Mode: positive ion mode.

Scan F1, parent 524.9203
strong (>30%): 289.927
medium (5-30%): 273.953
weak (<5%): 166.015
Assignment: Reads as inorganic or metal-containing ion. (p = 0.65). Elutes at 0.5 min.

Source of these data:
Instrument: Thermo Fusion
Method: positive ion mode
Run type: standard
Material: metabolite standards
Dataset: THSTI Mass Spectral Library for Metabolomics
